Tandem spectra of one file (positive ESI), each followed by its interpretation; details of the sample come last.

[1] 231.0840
m/z 60.0812[7],85.0285[56] C4H5O2+ loss of C4H11NaO4,173.0808[13] C8H13O4+ loss of H3NaO2,231.0839[100] precursor
Best ion formula, uncertain: C8H16NaO6+. This ion alone may not settle the call. Estimated probability 0.89. Retention 35 s.

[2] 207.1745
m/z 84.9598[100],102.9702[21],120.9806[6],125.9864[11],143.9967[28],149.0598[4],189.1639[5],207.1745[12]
Best ion formula, uncertain: C14H23O+. A better scan would help confirm this. Much of the strong signal is not assigned to this ion. Retention 268 s.

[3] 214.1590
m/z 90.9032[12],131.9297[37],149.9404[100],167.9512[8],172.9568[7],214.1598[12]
Reads as inorganic or metal-containing ion. Estimated probability 0.80. Retention 414 s.

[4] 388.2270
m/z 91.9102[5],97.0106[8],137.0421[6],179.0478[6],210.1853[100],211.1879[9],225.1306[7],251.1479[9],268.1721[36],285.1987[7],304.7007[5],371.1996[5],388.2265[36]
Formula candidates: C18H34N3O4S+ (69% of fragment height). The first would be C18H33N3O4S as [M+H]+. If C18H34N3O4S+: main product ions: 371.1996 C18H31N2O4S+, 285.1987 C15H29N2OS+, 268.1721 C15H26NOS+, 225.1306 C13H21OS+, 210.1853 C13H24NO+, 137.0421 C8H9S+, 97.0106 C5H5S+. Retention 236 s.

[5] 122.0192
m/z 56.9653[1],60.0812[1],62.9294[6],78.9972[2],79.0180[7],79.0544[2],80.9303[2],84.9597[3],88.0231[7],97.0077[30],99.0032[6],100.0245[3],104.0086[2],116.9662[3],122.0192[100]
No annotation. Retention 739 s.

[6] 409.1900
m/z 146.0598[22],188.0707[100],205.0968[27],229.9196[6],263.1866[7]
Formula candidates: C19H29N4O4S+ (90% of fragment height). Retention 55 s.

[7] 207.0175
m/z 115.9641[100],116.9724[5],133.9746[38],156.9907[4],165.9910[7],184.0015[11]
Reads as inorganic or metal-containing ion. A better scan would help confirm this. Estimated probability 0.78. Retention 712 s.

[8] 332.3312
m/z 56.0511[6],58.0656[12] C3H8N+,60.0446[7],70.9661[7],83.8959[8],91.0541[51] C7H7+,118.1391[7],122.1293[6],240.2685[36] C16H34N+ loss of C7H8,274.0756[7],297.9495[8],332.3317[100] precursor
[M]+ of C23H42N: Benzyl-dimethyl-tetradecylammonium, CCCCCCCCCCCCCC[N+](C)(C)Cc1ccccc1, or an isomer much like it. Likely class: Benzene and substituted derivatives. A better scan would help confirm this. Estimated probability 0.92. Retention 420 s.
Candidates for C23H42N [M]+, with the chance of each: Benzyl-dimethyl-tetradecylammonium, CCCCCCCCCCCCCC[N+](C)(C)Cc1ccccc1 (92%); something else (8%)

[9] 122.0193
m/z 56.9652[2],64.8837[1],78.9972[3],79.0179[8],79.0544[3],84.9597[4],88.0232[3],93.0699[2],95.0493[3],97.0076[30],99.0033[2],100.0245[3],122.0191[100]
No annotation. Retention 128 s.

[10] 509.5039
m/z 55.0675[6],57.9004[7],58.0780[6],112.8553[7],155.0349[8],175.1095[8],203.1517[9],253.2647[15] C16H33N2+,254.2477[100] C16H32NO+,259.9097[9],271.2757[11],281.2938[28],282.2796[89] C18H36NO+,310.3115[10] C20H40NO+ loss of C12H25NO
Ion C32H65N2O2+, likely [M+H]+ of C32H64N2O2; structure open. Likely class: Fatty Acyls. Estimated probability 0.90. Retention 620 s.
Candidates for C32H64N2O2 [M+H]+, with the chance of each: N-[2-(tetradecanoylamino)ethyl]hexadecanamide, CCCCCCCCCCCCCCCC(=O)NCCNC(=O)CCCCCCCCCCCCC (50%); something else (50%)

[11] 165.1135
m/z 59.0607[5] C2H7N2+ loss of C6H6N2,83.0605[58] C4H7N2+ loss of C4H6N2,107.0605[17] C6H7N2+ loss of C2H6N2,115.9639[20],116.9719[10],123.0917[4] C7H11N2+ loss of CH2N2,124.0868[100] C6H10N3+ loss of C2H3N,125.0708[13],125.0819[10] C5H9N4+ loss of C3H4,133.9748[5],142.9669[57],148.0869[51] C8H10N3+ loss of NH3,149.0709[4],165.1136[60] precursor
Best ion formula, uncertain: C8H13N4+. Estimated probability 0.80. Retention 550 s.

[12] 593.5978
m/z 309.3269[30] C20H41N2+,310.3097[100] C20H40NO+,311.3151[7],327.3370[19] C20H43N2O+,438.7667[4],454.0640[4],533.2119[4],536.5695[5]
Likely CCCCCCCCCCCCCCCCCC(=O)NCCNC(=O)CCCCCCCCCCCCCCCCC or a close isomer (C38H76N2O2, [M+H]+). Likely class: Fatty Acyls. Estimated probability 0.75. Retention 569 s.
Candidates for C38H76N2O2 [M+H]+, with the chance of each: CCCCCCCCCCCCCCCCCC(=O)NCCNC(=O)CCCCCCCCCCCCCCCCC (75%); something else (25%)

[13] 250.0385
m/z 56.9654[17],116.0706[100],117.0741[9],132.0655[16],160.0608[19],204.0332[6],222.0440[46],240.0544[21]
Losses from the precursor: CO to 222.0440. Formula candidates: C8H12NO6S+ (58% of fragment height). The first would be C8H11NO6S as [M+H]+. If C8H12NO6S+: fragment formulas: 222.0440 C7H12NO5S+, 204.0332 C7H10NO4S+, 160.0608 C6H10NO4+, 132.0655 C5H10NO3+, 116.0706 C5H10NO2+. Retention 31 s.

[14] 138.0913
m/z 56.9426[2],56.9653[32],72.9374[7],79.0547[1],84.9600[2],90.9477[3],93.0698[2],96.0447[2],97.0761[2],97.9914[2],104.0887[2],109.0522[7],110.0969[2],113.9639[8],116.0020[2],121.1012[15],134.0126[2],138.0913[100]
Best ion formula, uncertain: C8H12NO+. Possibly formed in the source. Retention 36 s.

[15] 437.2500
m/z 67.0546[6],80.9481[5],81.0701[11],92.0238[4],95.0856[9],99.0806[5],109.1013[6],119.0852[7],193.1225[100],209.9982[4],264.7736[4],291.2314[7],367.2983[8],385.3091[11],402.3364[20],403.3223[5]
Small ions: 119.0852 C9H11+, 109.1013 C8H13+, 99.0806 C6H11O+, 95.0856 C7H11+, 81.0701 C6H9+, 67.0546 C5H7+. Retention 377 s.

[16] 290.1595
m/z 60.0812[17] C3H10N+,85.0286[100] C4H5O2+,101.0598[26] C5H9O2+ loss of C8H15NO4,129.0546[36] C6H9O3+ loss of C7H15NO3,144.1021[4] C7H14NO2+ loss of C6H10O4,213.0763[4] C10H13O5+ loss of C3H11NO,231.0865[35] C10H15O6+ loss of C3H9N,290.1593[84] precursor
A weak lead: CAR 6:1;O2, C13H23NO6, [M+H]+. Estimated probability 0.73. Retention 33 s.

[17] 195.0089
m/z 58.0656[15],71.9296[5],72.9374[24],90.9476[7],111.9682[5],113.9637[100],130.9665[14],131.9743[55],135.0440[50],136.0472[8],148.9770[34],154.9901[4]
Reads as inorganic or metal-containing ion. Estimated probability 0.80. Retention 542 s.

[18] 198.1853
m/z 57.0705[5] C4H9+ loss of C8H15NO,74.0967[41] C4H12N+ loss of C8H12O,74.9310[8],91.0543[48] C7H7+ loss of C5H17NO,100.0753[7] C5H10NO+ loss of C7H14,102.0910[6] C5H12NO+ loss of C7H12,108.8991[5],115.9645[47],125.0018[6],133.9677[9],134.0123[11],145.0558[6],158.1540[100] C9H20NO+ loss of C3H4,198.1855[83] precursor
Best ion formula, uncertain: C12H24NO+. Estimated probability 0.74. Retention 274 s.

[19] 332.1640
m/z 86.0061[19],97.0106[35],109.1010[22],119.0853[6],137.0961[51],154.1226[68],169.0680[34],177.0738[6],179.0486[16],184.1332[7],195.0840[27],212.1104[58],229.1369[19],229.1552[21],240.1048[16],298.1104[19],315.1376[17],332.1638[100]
Losses from the precursor: NH3 to 315.1376. Formula candidates: C14H26N3O4S+ (95% of fragment height). The first would be C14H25N3O4S as [M+H]+. If C14H26N3O4S+: fragments: 315.1376 C14H23N2O4S+, 240.1048 C12H18NO2S+, 229.1552 C11H21N2O3+, 229.1369 C11H21N2OS+, 212.1104 C11H18NOS+, 195.0840 C11H15OS+, 184.1332 C10H18NO2+, 177.0738 C11H13S+, 169.0680 C9H13OS+, 154.1226 C9H16NO+, 137.0961 C9H13O+, 119.0853 C9H11+, 109.1010 C8H13+, 97.0106 C5H5S+, 86.0061 C3H4NS+. Retention 151 s.

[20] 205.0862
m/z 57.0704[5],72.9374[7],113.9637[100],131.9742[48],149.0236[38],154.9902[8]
The ion is C12H13O3+. A better scan would help confirm this. Much of the strong signal is not assigned to this ion. Retention 404 s.

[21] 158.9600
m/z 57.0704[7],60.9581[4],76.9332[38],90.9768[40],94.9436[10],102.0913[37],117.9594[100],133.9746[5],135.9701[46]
Reads as inorganic or metal-containing ion. Estimated probability 0.80. Retention 542 s.

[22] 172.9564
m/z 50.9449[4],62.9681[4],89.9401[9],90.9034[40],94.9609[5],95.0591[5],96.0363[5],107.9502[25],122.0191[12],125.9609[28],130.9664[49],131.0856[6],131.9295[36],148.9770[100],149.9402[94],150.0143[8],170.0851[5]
Reads as inorganic or metal-containing ion. Estimated probability 0.80. Retention 365 s.

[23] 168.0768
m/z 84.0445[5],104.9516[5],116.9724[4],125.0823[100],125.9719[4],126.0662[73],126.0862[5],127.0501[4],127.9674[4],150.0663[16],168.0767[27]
Ion C7H10N3O2+, likely [M+H]+ of C7H9N3O2; structure open. Retention 702 s.

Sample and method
Species: Homo sapiens
MS platform: Q Exactive
Study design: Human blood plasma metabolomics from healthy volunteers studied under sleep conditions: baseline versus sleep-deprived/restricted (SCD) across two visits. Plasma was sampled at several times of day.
Run details: sampling clock time: 23:15; clinical group: sleep deprivation; method: C18 positive mode Q Exactive; extract: methanol-water (4:1); material: blood plasma; time: Visit1
Data set: ONR Primary - Human-Plasma
Repository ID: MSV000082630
